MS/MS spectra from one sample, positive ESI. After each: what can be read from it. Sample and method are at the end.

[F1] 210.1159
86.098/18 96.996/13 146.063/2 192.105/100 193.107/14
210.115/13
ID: Not annotated. Eluted at 0.9 min.

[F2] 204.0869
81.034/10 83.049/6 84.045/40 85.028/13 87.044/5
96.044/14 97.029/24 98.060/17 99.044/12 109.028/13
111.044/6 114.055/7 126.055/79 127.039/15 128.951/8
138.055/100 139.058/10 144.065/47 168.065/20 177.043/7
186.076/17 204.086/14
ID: Low-mass fragments fit 144.065 C6H10NO3+, 127.039 C6H7O3+, 114.055 C5H8NO2+, 98.060 C5H8NO+, 97.029 C5H5O2+, 96.044 C5H6NO+, 87.044 C4H7O2+, 85.028 C4H5O2+, 84.045 C4H6NO+, 83.049 C5H7O+, 81.034 C5H5O+. Often a marker: 84.045 (glutamate or glutamine fragment); isomers are possible. Eluted at 0.9 min.

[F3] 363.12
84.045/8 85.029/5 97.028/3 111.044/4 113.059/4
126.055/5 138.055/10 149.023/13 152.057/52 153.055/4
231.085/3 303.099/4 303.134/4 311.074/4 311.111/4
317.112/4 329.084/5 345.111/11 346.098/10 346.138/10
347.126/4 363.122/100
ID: Low-mass fragments fit 153.055 C8H9O3+, 97.028 C5H5O2+, 85.029 C4H5O2+, 84.045 C4H6NO+. Eluted at 0.9 min.

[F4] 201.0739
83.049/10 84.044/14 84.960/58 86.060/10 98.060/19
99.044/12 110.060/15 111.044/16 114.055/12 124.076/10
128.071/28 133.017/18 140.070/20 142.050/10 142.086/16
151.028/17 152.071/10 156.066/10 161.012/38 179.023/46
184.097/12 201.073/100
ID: Reads as calcium adduct ion (CaC7H17N2S+). Eluted at 0.9 min.

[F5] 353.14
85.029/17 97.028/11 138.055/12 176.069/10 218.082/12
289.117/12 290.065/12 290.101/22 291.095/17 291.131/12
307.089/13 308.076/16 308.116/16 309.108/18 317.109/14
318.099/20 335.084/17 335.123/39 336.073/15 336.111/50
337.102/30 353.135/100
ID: Low-mass fragments fit 138.055 C7H8NO2+, 97.028 C5H5O2+, 85.029 C4H5O2+. Eluted at 0.9 min.

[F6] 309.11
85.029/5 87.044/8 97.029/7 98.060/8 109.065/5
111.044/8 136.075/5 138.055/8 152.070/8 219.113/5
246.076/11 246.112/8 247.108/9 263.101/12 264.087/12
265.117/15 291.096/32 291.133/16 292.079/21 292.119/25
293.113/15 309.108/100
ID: Low-mass fragments fit 98.060 C5H8NO+, 97.029 C5H5O2+, 87.044 C4H7O2+, 85.029 C4H5O2+. Eluted at 0.9 min.

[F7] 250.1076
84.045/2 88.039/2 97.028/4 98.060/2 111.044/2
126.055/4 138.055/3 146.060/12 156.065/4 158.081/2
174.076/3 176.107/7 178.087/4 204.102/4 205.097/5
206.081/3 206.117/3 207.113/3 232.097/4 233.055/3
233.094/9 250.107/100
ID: Low-mass fragments fit 158.081 C7H12NO3+, 126.055 C6H8NO2+, 98.060 C5H8NO+, 97.028 C5H5O2+, 88.039 C3H6NO2+, 84.045 C4H6NO+. Often a marker: 84.045 (glutamate or glutamine fragment); isomers are possible. Eluted at 0.9 min.

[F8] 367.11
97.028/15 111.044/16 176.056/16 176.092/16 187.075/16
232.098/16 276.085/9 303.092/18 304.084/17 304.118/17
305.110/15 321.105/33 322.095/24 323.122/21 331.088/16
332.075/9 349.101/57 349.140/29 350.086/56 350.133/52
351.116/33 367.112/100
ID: Reads as metal adduct ion. Eluted at 0.9 min.

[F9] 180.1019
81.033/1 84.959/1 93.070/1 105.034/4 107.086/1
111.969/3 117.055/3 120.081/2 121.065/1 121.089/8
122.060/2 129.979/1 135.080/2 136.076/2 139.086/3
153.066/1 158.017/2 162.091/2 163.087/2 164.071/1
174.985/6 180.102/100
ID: Low-mass fragments fit 136.076 C8H10NO+, 122.060 C7H8NO+, 121.065 C8H9O+, 120.081 C8H10N+, 107.086 C8H11+, 93.070 C7H9+, 81.033 C5H5O+. Often a marker: 136.076 (tyrosine immonium), 120.081 (phenylalanine immonium); isomers are possible. Eluted at 0.9 min.

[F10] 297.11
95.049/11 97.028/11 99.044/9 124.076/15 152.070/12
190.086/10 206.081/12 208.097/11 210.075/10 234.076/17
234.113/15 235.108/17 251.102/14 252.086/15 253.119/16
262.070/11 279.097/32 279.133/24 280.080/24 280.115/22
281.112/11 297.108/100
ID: Low-mass fragments fit 124.076 C7H10NO+, 97.028 C5H5O2+, 95.049 C6H7O+. Eluted at 0.9 min.

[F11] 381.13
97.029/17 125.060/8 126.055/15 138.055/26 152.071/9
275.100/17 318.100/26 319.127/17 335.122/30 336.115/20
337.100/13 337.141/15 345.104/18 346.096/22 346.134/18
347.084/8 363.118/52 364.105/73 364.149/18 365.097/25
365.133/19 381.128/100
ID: Low-mass fragments fit 152.071 C8H10NO2+, 138.055 C7H8NO2+, 126.055 C6H8NO2+, 125.060 C7H9O2+, 97.029 C5H5O2+. Eluted at 0.9 min.

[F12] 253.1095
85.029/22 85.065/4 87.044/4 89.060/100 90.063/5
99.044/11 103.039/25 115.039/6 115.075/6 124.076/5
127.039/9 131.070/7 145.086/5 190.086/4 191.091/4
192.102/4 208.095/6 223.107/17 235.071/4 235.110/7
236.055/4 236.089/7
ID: Low-mass fragments fit 103.039 C4H7O3+, 89.060 C4H9O2+. Often a marker: 89.060 (polyethylene glycol unit); isomers are possible. Eluted at 1.0 min.

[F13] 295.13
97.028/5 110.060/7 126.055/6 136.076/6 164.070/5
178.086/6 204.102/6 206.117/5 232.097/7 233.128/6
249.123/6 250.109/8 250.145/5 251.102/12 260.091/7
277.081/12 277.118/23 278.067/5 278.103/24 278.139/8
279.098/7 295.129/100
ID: Low-mass fragments fit 136.076 C8H10NO+, 126.055 C6H8NO2+. Often a marker: 136.076 (tyrosine immonium); isomers are possible. Eluted at 1.0 min.

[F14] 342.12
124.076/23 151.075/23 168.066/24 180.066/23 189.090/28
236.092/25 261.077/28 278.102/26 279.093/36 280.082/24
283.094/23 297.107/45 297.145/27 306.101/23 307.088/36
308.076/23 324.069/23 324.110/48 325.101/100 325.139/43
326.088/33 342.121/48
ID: Low-mass fragments fit 124.076 C7H10NO+. Eluted at 1.0 min.

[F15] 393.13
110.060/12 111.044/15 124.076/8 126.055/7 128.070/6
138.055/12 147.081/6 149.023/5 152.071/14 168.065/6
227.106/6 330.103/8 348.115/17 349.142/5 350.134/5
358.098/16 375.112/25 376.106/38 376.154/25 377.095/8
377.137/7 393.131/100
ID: Low-mass fragments fit 152.071 C8H10NO2+, 138.055 C7H8NO2+, 110.060 C6H8NO+. Eluted at 1.0 min.

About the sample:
Source given for the study: environmental samples
MS platform: Q Exactive
Preparation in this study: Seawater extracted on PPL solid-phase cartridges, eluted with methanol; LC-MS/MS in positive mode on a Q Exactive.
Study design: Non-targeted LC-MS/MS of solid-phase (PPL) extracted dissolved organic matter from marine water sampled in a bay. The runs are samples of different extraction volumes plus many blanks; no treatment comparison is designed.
Method: positive mode
Material: seawater dissolved organic matter
Extract: PPL solid-phase extraction
Data set: Marine DOM Hawaii K-Bay Survey
